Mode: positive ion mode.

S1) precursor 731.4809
109.097  6 | 176.990  12 | 195.002  100 "C3H9NaO6P+" | 401.192  10 | 401.244  7 | 537.485  15 | 559.471  10 | 563.505  8 | 591.526  7 | 731.477  11 "precursor"
Call: C37H73NaO10P+; most likely C37H73O10P as [M+Na]+. No structure assigned. Observed at 540 s.

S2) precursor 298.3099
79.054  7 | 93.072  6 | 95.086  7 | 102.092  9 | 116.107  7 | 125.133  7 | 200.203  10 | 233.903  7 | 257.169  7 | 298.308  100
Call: Best ion formula, uncertain: C19H40NO+. Observed at 541 s.

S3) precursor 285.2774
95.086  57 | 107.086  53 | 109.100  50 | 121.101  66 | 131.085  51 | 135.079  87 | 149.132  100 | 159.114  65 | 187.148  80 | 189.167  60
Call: Best ion formula, uncertain: C18H37O2+. This scan alone may not settle the call. Some main peaks are unassigned, so the spectrum may be mixed. Observed at 553 s.

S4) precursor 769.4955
111.116  4 | 195.003  100 "C3H9NaO6P+" | 196.007  7 | 197.006  5 | 575.498  13 | 576.504  7 | 577.503  4 | 597.479  10 | 598.492  5 | 769.499  18 "precursor"
Call: Best ion formula, uncertain: C40H75NaO10P+. Observed at 561 s.

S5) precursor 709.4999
109.103  11 "C8H13+" | 121.097  9 | 125.134  9 "C9H17+" | 151.148  10 "C11H19+" | 239.239  8 "C16H31O+" | 299.261  26 "C18H35O3+" | 313.268  7 | 537.485  100 | 538.485  35 | 539.492  12
Call: Best ion formula, uncertain: C37H74O10P+. Observed at 564 s.

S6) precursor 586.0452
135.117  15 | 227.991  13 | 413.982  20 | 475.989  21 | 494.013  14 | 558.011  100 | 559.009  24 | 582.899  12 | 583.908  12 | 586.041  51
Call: Neutral losses: C2H4 to 558.011. Formula: undetermined. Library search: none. Observed at 576 s.

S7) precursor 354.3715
102.091  8 "C5H12NO+" | 111.083  3 | 144.138  3 "C8H18NO+" | 158.152  4 | 167.140  3 | 186.187  3 "C11H24NO+" | 284.293  50 "C18H38NO+ (loss of C5H10)" | 285.295  11 | 310.098  3 | 354.371  100 "precursor"
Call: C23H48NO+; most likely C23H47NO as [M+H]+. No structure assigned. Class: Fatty Acyls. Observed at 590 s.
Possible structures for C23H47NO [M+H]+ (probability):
  amylamine-C18:0, CCCCCCCCCCCCCCCCCC(=O)NCCCCC 13%
  N-(3-methylbutyl)octadecanamide, CCCCCCCCCCCCCCCCCC(=O)NCCC(C)C 9%
  something else 78%

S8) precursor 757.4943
95.084  6 | 176.992  6 "C3H7NaO5P+" | 195.002  100 "C3H9NaO6P+" | 475.250  5 | 563.501  9 | 564.503  13 | 565.505  5 | 585.484  6 | 755.446  6 | 757.494  16 "precursor"
Call: Best ion formula, uncertain: C39H75NaO10P+. Observed at 593 s.

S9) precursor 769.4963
135.117  4 "C10H15+" | 138.128  5 | 195.003  100 "C3H9NaO6P+" | 196.006  6 | 219.216  5 | 441.296  5 | 575.495  16 | 576.496  10 | 577.499  5 | 597.479  7
Call: C40H75NaO10P+; most likely C40H75O10P as [M+Na]+. No structure assigned. Class: Glycerophospholipids. Observed at 594 s.

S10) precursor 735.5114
95.082  10 | 109.103  10 "C8H13+" | 190.902  10 | 195.002  21 | 225.221  15 "C15H29O+" | 265.255  16 "C18H33O+" | 300.253  9 | 563.500  100 | 564.501  32 | 733.541  9
Call: Best ion formula, uncertain: C39H76O10P+. Observed at 595 s.

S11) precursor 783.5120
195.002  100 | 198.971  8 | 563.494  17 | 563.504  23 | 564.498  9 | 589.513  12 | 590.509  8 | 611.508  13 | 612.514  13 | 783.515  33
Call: Best ion formula, uncertain: C41H77NaO10P+. Observed at 609 s.

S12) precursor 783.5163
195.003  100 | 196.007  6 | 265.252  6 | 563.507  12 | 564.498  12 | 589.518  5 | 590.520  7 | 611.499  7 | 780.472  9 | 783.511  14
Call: Best ion formula, uncertain: C41H77NaO10P+. Observed at 611 s.

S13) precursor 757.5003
123.119  7 "C9H15+" | 149.131  6 | 195.003  100 "C3H9NaO6P+" | 196.004  6 | 563.498  10 | 564.509  5 | 585.479  6 | 589.519  12 | 755.454  8 | 757.500  16 "precursor"
Call: Best ion formula, uncertain: C39H75NaO10P+. Observed at 625 s.

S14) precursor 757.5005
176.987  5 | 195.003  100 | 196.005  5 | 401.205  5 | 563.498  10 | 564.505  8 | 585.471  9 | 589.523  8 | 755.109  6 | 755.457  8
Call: Best ion formula, uncertain: C39H75NaO10P+. Observed at 658 s.

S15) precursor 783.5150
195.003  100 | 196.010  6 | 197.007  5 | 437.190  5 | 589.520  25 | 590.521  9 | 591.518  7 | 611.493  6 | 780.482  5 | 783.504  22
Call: C41H77NaO10P+; most likely C41H77O10P as [M+Na]+. No structure assigned. Class: Glycerophospholipids. Observed at 674 s.

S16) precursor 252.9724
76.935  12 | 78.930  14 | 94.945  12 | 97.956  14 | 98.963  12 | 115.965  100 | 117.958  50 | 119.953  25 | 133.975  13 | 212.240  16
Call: Formula: undetermined. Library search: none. Observed at 678 s.

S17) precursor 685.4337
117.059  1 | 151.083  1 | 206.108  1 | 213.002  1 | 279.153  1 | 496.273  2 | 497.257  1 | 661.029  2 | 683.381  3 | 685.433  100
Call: The ion is C42H63NaO4P+. Another ion of the same compound would help confirm this. Observed at 689 s.

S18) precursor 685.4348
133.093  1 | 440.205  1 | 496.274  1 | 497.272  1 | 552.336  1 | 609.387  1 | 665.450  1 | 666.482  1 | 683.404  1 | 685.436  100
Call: The ion is C42H63NaO4P+. Another ion of the same compound would help confirm this. Observed at 691 s.

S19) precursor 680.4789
383.134  13 | 439.205  29 "C26H32O4P+" | 495.263  96 "C30H40O4P+" | 496.263  26 "C29H39NO4P+" | 551.328  100 "C34H48O4P+" | 552.327  35 "C33H47NO4P+" | 607.389  80 "C38H56O4P+ (loss of C4H11N)" | 608.392  35 | 663.448  57 "C42H64O4P+ (loss of NH3)" | 664.449  26
Call: Best ion formula, uncertain: C42H67NO4P+. Class: Organic phosphoric acids and derivatives. Observed at 693 s.

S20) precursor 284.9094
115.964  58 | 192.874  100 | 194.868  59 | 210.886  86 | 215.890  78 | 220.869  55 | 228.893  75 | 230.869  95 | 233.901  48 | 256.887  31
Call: Likely inorganic or metal-containing ion. Observed at 699 s.

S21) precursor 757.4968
95.088  10 | 195.003  100 "C3H9NaO6P+" | 196.002  10 | 197.005  6 | 533.299  8 | 563.499  14 | 564.502  11 | 585.484  7 | 755.462  11 | 757.491  20 "precursor"
Call: Best ion formula, uncertain: C39H75NaO10P+. Observed at 702 s.

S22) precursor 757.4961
95.085  8 | 195.002  100 "C3H9NaO6P+" | 265.262  6 | 373.234  6 | 389.239  5 | 563.496  13 | 564.513  8 | 585.500  6 | 755.445  8 | 757.493  11 "precursor"
Call: Best ion formula, uncertain: C39H75NaO10P+. Observed at 709 s.

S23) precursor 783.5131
79.057  4 | 121.102  6 "C9H13+" | 195.002  100 "C3H9NaO6P+" | 251.237  4 | 589.514  8 | 590.519  7 | 611.497  17 | 779.476  4 | 780.476  5 | 783.507  25 "precursor"
Call: C41H77NaO10P+; most likely C41H77O10P as [M+Na]+. No structure assigned. Class: Glycerophospholipids. Observed at 738 s.

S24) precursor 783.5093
176.995  6 | 195.002  100 "C3H9NaO6P+" | 196.002  6 | 198.971  7 | 589.517  14 | 590.515  9 | 611.500  12 | 612.493  6 | 780.476  6 | 783.509  24 "precursor"
Call: Best ion formula, uncertain: C41H77NaO10P+. Observed at 770 s.

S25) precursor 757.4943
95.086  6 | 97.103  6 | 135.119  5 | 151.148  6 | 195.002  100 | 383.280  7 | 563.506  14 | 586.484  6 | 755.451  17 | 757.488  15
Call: By mass alone: 97.103 C7H13+, 95.086 C7H11+. Formula: undetermined. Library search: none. Observed at 773 s.

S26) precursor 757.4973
115.034  6 | 195.002  100 "C3H9NaO6P+" | 233.238  6 | 427.225  7 "C20H37NaO6P+" | 476.261  7 | 563.500  9 | 564.512  10 | 586.489  6 | 755.451  15 | 757.497  14 "precursor"
Call: Best ion formula, uncertain: C39H75NaO10P+. Observed at 775 s.

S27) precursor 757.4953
176.994  12 | 195.002  100 "C3H9NaO6P+" | 330.252  9 | 441.246  12 | 563.504  17 | 564.495  9 | 585.474  8 | 712.364  12 | 713.371  26 | 755.454  31
Call: Best ion formula, uncertain: C39H75NaO10P+. Observed at 793 s.

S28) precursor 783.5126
149.131  6 | 153.129  6 "C10H17O+" | 165.170  8 | 195.001  100 | 195.999  6 | 589.509  18 | 590.511  13 | 611.499  11 | 612.506  9 | 783.511  30 "precursor"
Call: C41H77NaO10P+; most likely C41H77O10P as [M+Na]+. No structure assigned. Class: Glycerophospholipids. Observed at 802 s.

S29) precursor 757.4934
176.992  6 "C3H7NaO5P+" | 190.893  4 | 195.002  100 | 325.277  5 "C20H37O3+" | 563.500  15 | 564.495  6 | 585.476  5 | 589.518  4 | 755.452  7 | 757.488  18
Call: Best ion formula, uncertain: C39H75NaO10P+. Observed at 839 s.

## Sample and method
Source given for the study: environmental samples
MS platform: maXis
Preparation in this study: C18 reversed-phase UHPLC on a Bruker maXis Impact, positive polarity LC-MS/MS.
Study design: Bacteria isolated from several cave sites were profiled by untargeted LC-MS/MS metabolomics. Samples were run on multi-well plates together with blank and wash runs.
Setting: cave
Material: bacterial isolate
Study: Cave Bacteria Metabolic Profiling
Accession: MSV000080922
